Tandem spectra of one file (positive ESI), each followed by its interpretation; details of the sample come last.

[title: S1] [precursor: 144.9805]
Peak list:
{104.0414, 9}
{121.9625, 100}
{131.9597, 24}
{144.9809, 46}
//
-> Ion formula probably C2H7ClO3P+. A better scan would help confirm this. Much of the strong signal is not assigned to this ion. Eluted at 9.2 min.

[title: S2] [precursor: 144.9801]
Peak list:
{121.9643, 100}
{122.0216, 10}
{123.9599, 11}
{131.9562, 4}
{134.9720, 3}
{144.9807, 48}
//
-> Ion formula probably C2H7ClO3P+. A better scan would help confirm this. Much of the strong signal is not assigned to this ion. Eluted at 9.3 min.

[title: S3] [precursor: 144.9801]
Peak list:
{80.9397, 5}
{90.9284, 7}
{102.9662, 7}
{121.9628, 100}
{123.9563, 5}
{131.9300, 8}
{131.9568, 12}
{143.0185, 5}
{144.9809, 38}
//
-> Ion formula probably C2H7ClO3P+. A better scan would help confirm this. Much of the strong signal is not assigned to this ion. Eluted at 9.3 min.

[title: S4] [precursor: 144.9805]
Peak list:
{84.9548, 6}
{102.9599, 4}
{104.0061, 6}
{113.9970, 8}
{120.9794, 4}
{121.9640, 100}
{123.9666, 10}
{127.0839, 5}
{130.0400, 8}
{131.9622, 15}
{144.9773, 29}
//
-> Reads as inorganic or metal-containing ion. (p = 0.80). Eluted at 9.3 min.

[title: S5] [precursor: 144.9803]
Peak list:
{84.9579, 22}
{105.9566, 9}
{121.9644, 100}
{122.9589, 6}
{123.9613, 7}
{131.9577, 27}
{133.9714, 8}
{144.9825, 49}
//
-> Ion formula probably C2H7ClO3P+. A better scan would help confirm this. Much of the strong signal is not assigned to this ion. Eluted at 9.3 min.

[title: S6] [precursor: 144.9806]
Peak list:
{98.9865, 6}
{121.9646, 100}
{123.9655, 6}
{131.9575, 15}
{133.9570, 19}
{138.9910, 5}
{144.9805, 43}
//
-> Ion formula probably C2H7ClO3P+. A better scan would help confirm this. Much of the strong signal is not assigned to this ion. Eluted at 9.3 min.

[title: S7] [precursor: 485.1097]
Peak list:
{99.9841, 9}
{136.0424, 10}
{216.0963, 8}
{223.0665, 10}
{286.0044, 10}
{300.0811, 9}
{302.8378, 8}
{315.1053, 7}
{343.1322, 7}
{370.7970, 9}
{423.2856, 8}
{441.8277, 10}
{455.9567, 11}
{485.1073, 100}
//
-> Ion formula probably C23H21F3N2NaO3S+. Another ion of the same compound would help confirm this. (p = 0.77). Eluted at 9.2 min.
Assigned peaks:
  99.9841: C3H2NOS+
  136.0424: C4H10NO2S+
  216.0963: C9H14F3NNa+
  485.1073: C23H21F3N2NaO3S+ precursor

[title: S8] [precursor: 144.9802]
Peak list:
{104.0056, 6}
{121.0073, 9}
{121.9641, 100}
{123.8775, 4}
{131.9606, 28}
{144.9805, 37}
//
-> Ion formula probably C2H7ClO3P+. A better scan would help confirm this. Much of the strong signal is not assigned to this ion. Eluted at 9.2 min.

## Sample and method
Sample origin: Citrus sinensis
Acquired on: maXis 4G
Study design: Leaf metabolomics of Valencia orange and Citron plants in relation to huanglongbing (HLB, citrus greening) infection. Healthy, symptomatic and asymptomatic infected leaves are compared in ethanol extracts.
Material: leaf
Extract: ethanol
Strain: Valencia orange
Project: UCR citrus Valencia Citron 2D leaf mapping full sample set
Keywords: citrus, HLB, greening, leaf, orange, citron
